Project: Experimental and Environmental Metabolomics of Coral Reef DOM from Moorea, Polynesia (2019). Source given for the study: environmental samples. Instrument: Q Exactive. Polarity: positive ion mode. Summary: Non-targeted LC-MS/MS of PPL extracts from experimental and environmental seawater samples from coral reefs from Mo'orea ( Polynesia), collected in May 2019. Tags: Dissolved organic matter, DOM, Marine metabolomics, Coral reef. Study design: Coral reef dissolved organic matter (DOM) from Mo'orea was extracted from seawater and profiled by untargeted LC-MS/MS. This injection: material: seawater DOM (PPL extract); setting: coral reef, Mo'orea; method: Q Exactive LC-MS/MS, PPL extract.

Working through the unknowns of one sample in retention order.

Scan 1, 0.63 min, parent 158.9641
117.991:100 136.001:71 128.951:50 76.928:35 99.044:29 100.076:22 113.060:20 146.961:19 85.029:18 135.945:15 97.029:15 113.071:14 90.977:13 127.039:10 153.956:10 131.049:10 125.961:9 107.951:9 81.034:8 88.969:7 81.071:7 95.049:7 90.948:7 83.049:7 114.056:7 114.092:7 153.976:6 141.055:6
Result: Reads as inorganic or metal-containing ion. Confidence 0.80.

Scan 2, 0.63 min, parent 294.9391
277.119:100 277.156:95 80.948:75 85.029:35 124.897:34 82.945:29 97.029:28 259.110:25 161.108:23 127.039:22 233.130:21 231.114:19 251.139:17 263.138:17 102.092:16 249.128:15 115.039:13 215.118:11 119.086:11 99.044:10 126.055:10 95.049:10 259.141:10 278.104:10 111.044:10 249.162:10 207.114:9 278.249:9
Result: Reads as inorganic or metal-containing ion. This scan alone may not settle the call. Confidence 0.78.

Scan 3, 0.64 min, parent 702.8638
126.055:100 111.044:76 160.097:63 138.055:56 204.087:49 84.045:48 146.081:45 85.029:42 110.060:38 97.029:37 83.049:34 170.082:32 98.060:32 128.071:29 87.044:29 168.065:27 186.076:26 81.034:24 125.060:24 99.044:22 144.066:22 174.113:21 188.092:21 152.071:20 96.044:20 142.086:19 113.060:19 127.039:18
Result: Small ions: 174.113 C8H16NO3+, 170.082 C8H12NO3+, 168.065 C8H10NO3+, 160.097 C7H14NO3+, 152.071 C8H10NO2+, 146.081 C6H12NO3+, 144.066 C6H10NO3+, 142.086 C7H12NO2+, 138.055 C7H8NO2+, 128.071 C6H10NO2+, 127.039 C6H7O3+, 126.055 C6H8NO2+, 125.060 C7H9O2+, 113.060 C6H9O2+, 111.044 C6H7O2+, 110.060 C6H8NO+, 99.044 C5H7O2+, 98.060 C5H8NO+, 97.029 C5H5O2+, 96.044 C5H6NO+, 87.044 C4H7O2+, 85.029 C4H5O2+, 84.045 C4H6NO+, 83.049 C5H7O+, 81.034 C5H5O+. Commonly read as 84.045 (glutamate or glutamine fragment), though other structures fit. No confident formula. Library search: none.

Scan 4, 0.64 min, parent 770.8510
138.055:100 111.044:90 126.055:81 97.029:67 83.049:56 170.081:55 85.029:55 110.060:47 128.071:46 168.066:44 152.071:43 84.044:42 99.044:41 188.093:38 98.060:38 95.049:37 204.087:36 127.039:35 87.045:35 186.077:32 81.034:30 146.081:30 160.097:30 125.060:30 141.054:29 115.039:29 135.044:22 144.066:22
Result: Small ions: 170.081 C8H12NO3+, 168.066 C8H10NO3+, 160.097 C7H14NO3+, 152.071 C8H10NO2+, 146.081 C6H12NO3+, 144.066 C6H10NO3+, 141.054 C7H9O3+, 138.055 C7H8NO2+, 128.071 C6H10NO2+, 127.039 C6H7O3+, 126.055 C6H8NO2+, 125.060 C7H9O2+, 115.039 C5H7O3+, 111.044 C6H7O2+, 110.060 C6H8NO+, 99.044 C5H7O2+, 98.060 C5H8NO+, 97.029 C5H5O2+, 95.049 C6H7O+, 87.045 C4H7O2+, 85.029 C4H5O2+, 84.044 C4H6NO+, 83.049 C5H7O+, 81.034 C5H5O+. Commonly read as 84.044 (glutamate or glutamine fragment), though other structures fit. No confident formula. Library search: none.

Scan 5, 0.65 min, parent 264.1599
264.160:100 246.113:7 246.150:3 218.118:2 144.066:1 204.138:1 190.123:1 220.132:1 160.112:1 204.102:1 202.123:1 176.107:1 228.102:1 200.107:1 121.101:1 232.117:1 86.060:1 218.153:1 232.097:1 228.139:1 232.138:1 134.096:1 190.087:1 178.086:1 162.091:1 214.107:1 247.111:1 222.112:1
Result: Ion formula C15H22NO3+; adduct and structure open.

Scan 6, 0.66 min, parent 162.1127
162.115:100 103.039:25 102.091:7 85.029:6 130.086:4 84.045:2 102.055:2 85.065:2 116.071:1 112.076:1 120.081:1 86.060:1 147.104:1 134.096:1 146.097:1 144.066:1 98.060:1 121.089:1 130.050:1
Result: Neutral losses: CH4O to 130.086, C3H9N to 103.039, C2H4O2 to 102.091. Candidate ion formulas, none certain: C7H16NO3+ 0.85. Under C7H16NO3+: peaks explained: 130.086 C6H12NO2+, 116.071 C5H10NO2+, 112.076 C6H10NO+, 103.039 C4H7O3+, 102.091 C5H12NO+, 102.055 C4H8NO2+, 85.065 C5H9O+, 85.029 C4H5O2+, 84.045 C4H6NO+. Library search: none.

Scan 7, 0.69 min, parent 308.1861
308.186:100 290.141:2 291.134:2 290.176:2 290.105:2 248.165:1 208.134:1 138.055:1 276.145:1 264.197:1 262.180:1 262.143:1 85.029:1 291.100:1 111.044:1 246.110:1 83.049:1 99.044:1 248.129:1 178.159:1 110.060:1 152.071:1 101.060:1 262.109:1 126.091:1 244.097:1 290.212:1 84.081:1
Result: Ion formula C17H26NO4+; adduct and structure open. This scan alone may not settle the call. Confidence 0.93.
Annotated peaks: m/z 83.049 C5H7O+ | m/z 84.081 C5H10N+ | m/z 85.029 C4H5O2+ | m/z 99.044 C5H7O2+ | m/z 101.060 C5H9O2+ | m/z 110.060 C6H8NO+ | m/z 111.044 C6H7O2+ | m/z 126.091 C7H12NO+ | m/z 138.055 C7H8NO2+ | m/z 152.071 C8H10NO2+ | m/z 178.159 C12H20N+ | m/z 208.134 C12H18NO2+ | m/z 248.129 C14H18NO3+ (C3H8O lost) | m/z 248.165 C15H22NO2+ (C2H4O2 lost) | m/z 262.143 C15H20NO3+ (C2H6O lost) | m/z 262.180 C16H24NO2+ (CH2O2 lost) | m/z 264.197 C16H26NO2+ (CO2 lost) | m/z 290.176 C17H24NO3+ (H2O lost) | m/z 308.186 precursor

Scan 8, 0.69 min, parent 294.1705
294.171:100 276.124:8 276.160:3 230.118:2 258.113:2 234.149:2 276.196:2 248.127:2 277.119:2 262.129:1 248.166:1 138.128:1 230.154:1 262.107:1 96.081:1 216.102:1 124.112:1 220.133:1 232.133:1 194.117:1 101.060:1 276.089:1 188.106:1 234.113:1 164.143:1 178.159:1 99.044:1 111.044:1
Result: Ion formula C16H24NO4+; adduct and structure open. This scan alone may not settle the call.

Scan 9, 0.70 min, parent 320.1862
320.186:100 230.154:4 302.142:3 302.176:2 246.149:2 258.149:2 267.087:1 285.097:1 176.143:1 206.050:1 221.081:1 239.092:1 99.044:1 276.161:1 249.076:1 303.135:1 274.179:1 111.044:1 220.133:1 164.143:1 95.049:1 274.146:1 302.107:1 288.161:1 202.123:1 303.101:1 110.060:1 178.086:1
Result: Best ion formula, uncertain: C18H26NO4+. This scan alone may not settle the call. Confidence 0.82.
Annotated peaks: m/z 95.049 C6H7O+ | m/z 99.044 C5H7O2+ | m/z 110.060 C6H8NO+ | m/z 111.044 C6H7O2+ | m/z 164.143 C11H18N+ | m/z 176.143 C12H18N+ | m/z 178.086 C10H12NO2+ | m/z 202.123 C13H16NO+ | m/z 220.133 C13H18NO2+ | m/z 221.081 C12H13O4+ (C6H13N lost) | m/z 230.154 C15H20NO+ (C3H6O3 lost) | m/z 246.149 C15H20NO2+ (C3H6O2 lost) | m/z 258.149 C16H20NO2+ (C2H6O2 lost) | m/z 288.161 C17H22NO3+ (CH4O lost) | m/z 302.176 C18H24NO3+ (H2O lost) | m/z 320.186 precursor

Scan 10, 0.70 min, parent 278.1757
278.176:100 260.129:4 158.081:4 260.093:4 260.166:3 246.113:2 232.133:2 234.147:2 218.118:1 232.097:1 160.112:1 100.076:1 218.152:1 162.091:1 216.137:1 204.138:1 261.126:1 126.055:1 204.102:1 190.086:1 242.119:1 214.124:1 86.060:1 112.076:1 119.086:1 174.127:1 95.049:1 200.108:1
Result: Best ion formula, uncertain: C16H24NO3+. Confidence 0.85.
Annotated peaks: m/z 86.060 C4H8NO+ | m/z 95.049 C6H7O+ | m/z 100.076 C5H10NO+ | m/z 112.076 C6H10NO+ | m/z 119.086 C9H11+ | m/z 126.055 C6H8NO2+ | m/z 158.081 C7H12NO3+ | m/z 160.112 C11H14N+ | m/z 162.091 C10H12NO+ | m/z 174.127 C12H16N+ | m/z 190.086 C11H12NO2+ (C5H12O lost) | m/z 200.108 C13H14NO+ (C3H10O2 lost) | m/z 204.102 C12H14NO2+ (C4H10O lost) | m/z 204.138 C13H18NO+ (C3H6O2 lost) | m/z 214.124 C14H16NO+ (C2H8O2 lost) | m/z 218.118 C13H16NO2+ (C3H8O lost) | m/z 232.133 C14H18NO2+ (C2H6O lost) | m/z 260.166 C16H22NO2+ (H2O lost) | m/z 278.176 precursor

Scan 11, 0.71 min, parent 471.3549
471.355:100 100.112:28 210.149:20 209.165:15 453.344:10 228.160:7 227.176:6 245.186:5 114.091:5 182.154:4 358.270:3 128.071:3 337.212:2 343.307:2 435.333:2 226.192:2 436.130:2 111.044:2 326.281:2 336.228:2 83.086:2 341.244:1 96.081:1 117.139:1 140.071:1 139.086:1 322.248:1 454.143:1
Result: Tentatively NCCCCCCNC(=O)CCCCC(=O)NCCCCCCNC(=O)CCCCC(=O)O or a related isomer (C24H46N4O5, [M+H]+). Confidence 0.52.
Annotated peaks: m/z 83.086 C6H11+ | m/z 96.081 C6H10N+ | m/z 100.112 C6H14N+ | m/z 111.044 C6H7O2+ | m/z 114.091 C6H12NO+ | m/z 117.139 C6H17N2+ | m/z 128.071 C6H10NO2+ | m/z 140.071 C7H10NO2+ | m/z 182.154 C11H20NO+ | m/z 209.165 C12H21N2O+ | m/z 210.149 C12H20NO2+ | m/z 226.192 C12H24N3O+ | m/z 227.176 C12H23N2O2+ | m/z 228.160 C12H22NO3+ | m/z 245.186 C12H25N2O3+ | m/z 326.281 C18H36N3O2+ | m/z 341.244 C18H33N2O4+ | m/z 343.307 C18H39N4O2+ | m/z 358.270 C18H36N3O4+ | m/z 435.333 C24H43N4O3+ (2 H2O lost) | m/z 453.344 C24H45N4O4+ (H2O lost) | m/z 471.355 precursor
Structure candidates for C24H46N4O5 [M+H]+, most likely first: NCCCCCCNC(=O)CCCCC(=O)NCCCCCCNC(=O)CCCCC(=O)O, p=0.23 | other, p=0.77

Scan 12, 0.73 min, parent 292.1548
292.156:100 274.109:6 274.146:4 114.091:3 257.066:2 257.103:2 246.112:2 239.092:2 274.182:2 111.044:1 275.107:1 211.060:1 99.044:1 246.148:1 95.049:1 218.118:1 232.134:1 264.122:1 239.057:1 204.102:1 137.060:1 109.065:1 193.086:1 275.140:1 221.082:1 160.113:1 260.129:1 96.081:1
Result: Best ion formula, uncertain: C16H22NO4+. Confidence 0.75.
Annotated peaks: m/z 95.049 C6H7O+ | m/z 96.081 C6H10N+ | m/z 99.044 C5H7O2+ | m/z 109.065 C7H9O+ | m/z 111.044 C6H7O2+ | m/z 114.091 C6H12NO+ | m/z 137.060 C8H9O2+ | m/z 160.113 C11H14N+ | m/z 193.086 C11H13O3+ (C5H9NO lost) | m/z 204.102 C12H14NO2+ (C4H8O2 lost) | m/z 218.118 C13H16NO2+ (C3H6O2 lost) | m/z 221.082 C12H13O4+ (C4H9N lost) | m/z 232.134 C14H18NO2+ (C2H4O2 lost) | m/z 246.148 C15H20NO2+ (CH2O2 lost) | m/z 260.129 C15H18NO3+ (CH4O lost) | m/z 292.156 precursor

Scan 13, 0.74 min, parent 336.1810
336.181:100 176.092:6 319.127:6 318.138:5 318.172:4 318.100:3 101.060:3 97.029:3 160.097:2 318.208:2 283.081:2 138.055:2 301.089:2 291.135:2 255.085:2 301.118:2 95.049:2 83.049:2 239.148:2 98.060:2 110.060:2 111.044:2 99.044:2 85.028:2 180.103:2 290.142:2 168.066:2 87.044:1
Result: C18H26NO5+; most likely C18H25NO5 as [M+H]+. No structure assigned. This scan alone may not settle the call. Confidence 0.72.
Annotated peaks: m/z 83.049 C5H7O+ | m/z 85.028 C4H5O2+ | m/z 87.044 C4H7O2+ | m/z 95.049 C6H7O+ | m/z 97.029 C5H5O2+ | m/z 98.060 C5H8NO+ | m/z 99.044 C5H7O2+ | m/z 101.060 C5H9O2+ | m/z 110.060 C6H8NO+ | m/z 111.044 C6H7O2+ | m/z 138.055 C7H8NO2+ | m/z 160.097 C7H14NO3+ | m/z 168.066 C8H10NO3+ | m/z 176.092 C7H14NO4+ | m/z 180.103 C10H14NO2+ | m/z 336.181 precursor

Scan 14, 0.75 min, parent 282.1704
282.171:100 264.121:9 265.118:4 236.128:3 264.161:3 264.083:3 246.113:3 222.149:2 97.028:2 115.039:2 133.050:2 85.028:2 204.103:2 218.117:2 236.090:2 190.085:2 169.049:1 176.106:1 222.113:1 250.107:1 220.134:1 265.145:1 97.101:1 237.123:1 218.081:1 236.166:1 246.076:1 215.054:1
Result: Ion formula C15H24NO4+; adduct and structure open.

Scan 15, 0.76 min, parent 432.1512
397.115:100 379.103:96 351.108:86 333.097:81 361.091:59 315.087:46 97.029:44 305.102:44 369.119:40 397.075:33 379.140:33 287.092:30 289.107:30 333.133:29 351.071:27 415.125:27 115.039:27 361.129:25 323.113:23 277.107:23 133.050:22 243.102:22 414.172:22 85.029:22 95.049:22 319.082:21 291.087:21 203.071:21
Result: C18H26NO11+; most likely C18H22O11 as [M+NH4]+. No structure assigned. Confidence 0.92.
Annotated peaks: m/z 85.029 C4H5O2+ | m/z 95.049 C6H7O+ | m/z 97.029 C5H5O2+ | m/z 115.039 C5H7O3+ | m/z 133.050 C5H9O4+ | m/z 203.071 C12H11O3+ | m/z 243.102 C15H15O3+ | m/z 277.107 C15H17O5+ | m/z 287.092 C16H15O5+ | m/z 289.107 C16H17O5+ | m/z 291.087 C15H15O6+ | m/z 305.102 C16H17O6+ | m/z 315.087 C17H15O6+ | m/z 319.082 C16H15O7+ | m/z 323.113 C16H19O7+ | m/z 333.097 C17H17O7+ (CH9NO4 lost) | m/z 351.071 C16H15O9+ (C2H11NO2 lost) | m/z 351.108 C17H19O8+ (CH7NO3 lost) | m/z 361.091 C18H17O8+ (H9NO3 lost) | m/z 369.119 C17H21O9+ (CH5NO2 lost) | m/z 379.103 C18H19O9+ (2 H2O + NH3 lost) | m/z 415.125 C18H23O11+ (NH3 lost)

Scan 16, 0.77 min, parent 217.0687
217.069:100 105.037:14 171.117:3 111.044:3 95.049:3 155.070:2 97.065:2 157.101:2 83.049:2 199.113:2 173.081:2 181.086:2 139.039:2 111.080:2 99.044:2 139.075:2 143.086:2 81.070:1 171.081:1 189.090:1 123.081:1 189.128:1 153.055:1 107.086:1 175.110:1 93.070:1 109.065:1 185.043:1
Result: Best ion formula, uncertain: C7H14NaO6+. This scan alone may not settle the call.

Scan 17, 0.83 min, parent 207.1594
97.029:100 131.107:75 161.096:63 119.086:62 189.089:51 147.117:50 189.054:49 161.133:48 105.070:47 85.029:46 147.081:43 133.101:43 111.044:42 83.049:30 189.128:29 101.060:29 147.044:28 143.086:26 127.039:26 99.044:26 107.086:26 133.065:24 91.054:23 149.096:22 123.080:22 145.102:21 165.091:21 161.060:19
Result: Small ions: 131.107 C7H15O2+. No confident formula. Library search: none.

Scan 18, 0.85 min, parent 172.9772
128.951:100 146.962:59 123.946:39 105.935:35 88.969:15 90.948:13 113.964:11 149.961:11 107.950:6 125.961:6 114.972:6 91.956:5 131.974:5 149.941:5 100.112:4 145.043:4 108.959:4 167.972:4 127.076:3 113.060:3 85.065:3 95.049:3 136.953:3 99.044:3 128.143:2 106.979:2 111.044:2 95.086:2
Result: Reads as inorganic or metal-containing ion. Confidence 0.80.

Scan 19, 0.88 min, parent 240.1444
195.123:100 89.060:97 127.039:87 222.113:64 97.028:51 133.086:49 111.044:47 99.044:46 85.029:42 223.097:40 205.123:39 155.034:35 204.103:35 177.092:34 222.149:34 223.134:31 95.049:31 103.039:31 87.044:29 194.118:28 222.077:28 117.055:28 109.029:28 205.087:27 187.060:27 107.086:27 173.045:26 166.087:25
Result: Best ion formula, uncertain: C9H22NO6+. This spectrum alone may not be enough to confirm it. Confidence 0.79.
Annotated peaks: m/z 85.029 C4H5O2+ | m/z 87.044 C4H7O2+ | m/z 89.060 C4H9O2+ | m/z 95.049 C6H7O+ | m/z 97.028 C5H5O2+ | m/z 99.044 C5H7O2+ | m/z 103.039 C4H7O3+ | m/z 107.086 C8H11+ | m/z 109.029 C6H5O2+ | m/z 111.044 C6H7O2+ | m/z 117.055 C5H9O3+ | m/z 127.039 C6H7O3+ | m/z 133.086 C6H13O3+ | m/z 195.123 C8H19O5+ (CH3NO lost)
